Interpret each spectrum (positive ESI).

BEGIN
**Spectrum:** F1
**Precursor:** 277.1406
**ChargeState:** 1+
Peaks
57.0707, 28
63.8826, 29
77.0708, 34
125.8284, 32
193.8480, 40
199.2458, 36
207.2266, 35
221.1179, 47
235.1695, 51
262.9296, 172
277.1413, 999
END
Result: Low-mass fragments fit 77.0708 C2H9N2O+, 57.0707 C4H9+.

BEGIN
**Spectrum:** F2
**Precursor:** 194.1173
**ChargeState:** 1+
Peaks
58.0660, 151 [C3H8N+]
64.9781, 13
84.9604, 280
102.9708, 37
107.0496, 24 [C7H7O+ loss of C4H9NO]
120.9808, 17
135.0443, 481 [C8H7O2+ loss of C3H9N]
194.1178, 999 [precursor]
END
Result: [M]+ of C11H16NO2; best candidate, uncertain: (4-carboxyphenyl)methyl-trimethylazanium, C[N+](C)(C)Cc1ccc(C(=O)O)cc1.
Ranked candidates for C11H16NO2 [M]+: (4-carboxyphenyl)methyl-trimethylazanium, C[N+](C)(C)Cc1ccc(C(=O)O)cc1 53%; (3-carboxyphenyl)methyl-trimethylazanium, C[N+](C)(C)Cc1cccc(C(=O)O)c1 5%; none of these 42%

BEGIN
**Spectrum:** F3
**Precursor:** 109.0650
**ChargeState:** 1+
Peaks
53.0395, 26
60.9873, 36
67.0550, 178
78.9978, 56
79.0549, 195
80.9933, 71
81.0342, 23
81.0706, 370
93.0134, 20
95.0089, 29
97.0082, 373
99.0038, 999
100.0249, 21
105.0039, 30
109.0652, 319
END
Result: The ion is C7H9O+. Some main peaks are unassigned, so the spectrum may be mixed.

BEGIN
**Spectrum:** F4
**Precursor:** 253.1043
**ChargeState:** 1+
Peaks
55.0501, 64
84.9605, 110
123.0420, 253 [C5H8NaO2+]
123.0805, 117 [C8H11O+]
171.0309, 82
179.0679, 115 [C8H12NaO3+ loss of C3H6O2]
195.0994, 193 [C9H16NaO3+ loss of C2H2O2]
211.0644, 80
224.9398, 213
243.0539, 109
253.1048, 999 [precursor]
END
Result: Ion formula probably C11H18NaO5+. The call may need more than this one scan.

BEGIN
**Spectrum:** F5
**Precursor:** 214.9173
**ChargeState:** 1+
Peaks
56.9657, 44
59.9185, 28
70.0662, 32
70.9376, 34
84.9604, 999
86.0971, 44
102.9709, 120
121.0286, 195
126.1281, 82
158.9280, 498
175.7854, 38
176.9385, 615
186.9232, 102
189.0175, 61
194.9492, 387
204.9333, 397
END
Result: Likely inorganic or metal-containing ion.

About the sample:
Mass spectrometer: Q Exactive
Preparation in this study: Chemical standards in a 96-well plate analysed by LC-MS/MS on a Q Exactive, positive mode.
Sample: run type: standard; method: positive mode, Q Exactive; material: chemical standard
Study: MSMS-Chooser - GNPS00004
Repository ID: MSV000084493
